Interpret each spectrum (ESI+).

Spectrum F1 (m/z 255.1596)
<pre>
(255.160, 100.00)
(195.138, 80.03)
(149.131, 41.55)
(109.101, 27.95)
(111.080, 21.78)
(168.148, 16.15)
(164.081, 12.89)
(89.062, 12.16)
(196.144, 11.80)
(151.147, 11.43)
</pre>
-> Best ion formula, uncertain: C14H23O4+. Retention time: 279 s.
Assigned peaks: 255.160 C14H23O4+ (precursor); 195.138 C12H19O2+ (C2H4O2 lost); 151.147 C11H19+; 149.131 C11H17+; 111.080 C7H11O+; 109.101 C8H13+

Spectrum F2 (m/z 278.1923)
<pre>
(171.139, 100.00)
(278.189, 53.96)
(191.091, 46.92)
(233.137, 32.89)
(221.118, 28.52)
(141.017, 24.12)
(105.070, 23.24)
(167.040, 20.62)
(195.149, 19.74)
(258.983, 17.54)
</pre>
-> Best ion formula, uncertain: C20H24N+. A better scan would help confirm this. Some main peaks are unassigned, so the spectrum may be mixed. Retention time: 287 s.

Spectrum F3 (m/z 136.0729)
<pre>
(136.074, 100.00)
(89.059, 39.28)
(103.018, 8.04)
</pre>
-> Best ion formula, uncertain: C6H11NNaO+. Another ion of the same compound would help confirm this. Retention time: 300 s.

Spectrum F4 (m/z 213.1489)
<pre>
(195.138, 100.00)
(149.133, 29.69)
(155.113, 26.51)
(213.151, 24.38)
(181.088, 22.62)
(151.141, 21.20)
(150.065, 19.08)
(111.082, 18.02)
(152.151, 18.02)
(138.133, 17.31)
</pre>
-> C12H21O3+; most likely C12H20O3 as [M+H]+. No structure assigned. Some main peaks are unassigned, so the spectrum may be mixed. Retention time: 304 s.

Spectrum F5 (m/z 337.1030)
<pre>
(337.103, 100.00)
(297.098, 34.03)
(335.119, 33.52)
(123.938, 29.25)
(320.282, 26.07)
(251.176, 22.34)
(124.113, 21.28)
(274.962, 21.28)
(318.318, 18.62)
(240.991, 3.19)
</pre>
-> Best ion formula, uncertain: C18H18NaO5+. Another ion of the same compound would help confirm this. Some main peaks are unassigned, so the spectrum may be mixed. Retention time: 310 s.

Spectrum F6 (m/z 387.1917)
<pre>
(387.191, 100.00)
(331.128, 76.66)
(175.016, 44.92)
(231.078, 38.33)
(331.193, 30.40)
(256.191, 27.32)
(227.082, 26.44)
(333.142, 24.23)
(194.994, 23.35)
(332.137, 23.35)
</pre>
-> Best ion formula, uncertain: C21H27N2O5+. Retention time: 317 s.
Assigned peaks: 387.191 C21H27N2O5+ (precursor); 333.142 C17H21N2O5+ (C4H6 lost); 332.137 C17H20N2O5+•; 331.193 C20H27O4+ (CN2O lost); 331.128 C17H19N2O5+ (C4H8 lost); 231.078 C12H11N2O3+; 227.082 C13H11N2O2+
Chance of each structure for C21H26N2O5 [M+H]+: 0.43 C#CCCCCC(=O)NC(=O)CC(NC(=O)CCc1ccc(C)cc1)C(=O)O; 0.57 not listed

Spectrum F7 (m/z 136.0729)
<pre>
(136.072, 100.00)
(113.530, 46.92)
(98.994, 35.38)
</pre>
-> Best ion formula, uncertain: C6H11NNaO+. Another ion of the same compound would help confirm this. Retention time: 335 s.

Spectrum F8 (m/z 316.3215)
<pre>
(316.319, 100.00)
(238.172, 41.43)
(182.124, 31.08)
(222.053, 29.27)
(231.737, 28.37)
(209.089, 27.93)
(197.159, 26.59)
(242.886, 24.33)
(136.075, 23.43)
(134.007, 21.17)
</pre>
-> Best ion formula, uncertain: C19H42NO2+. A better scan would help confirm this. Some main peaks are unassigned, so the spectrum may be mixed. Retention time: 340 s.

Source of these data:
Study organism: Homo sapiens
Mass spectrometer: maXis
Preparation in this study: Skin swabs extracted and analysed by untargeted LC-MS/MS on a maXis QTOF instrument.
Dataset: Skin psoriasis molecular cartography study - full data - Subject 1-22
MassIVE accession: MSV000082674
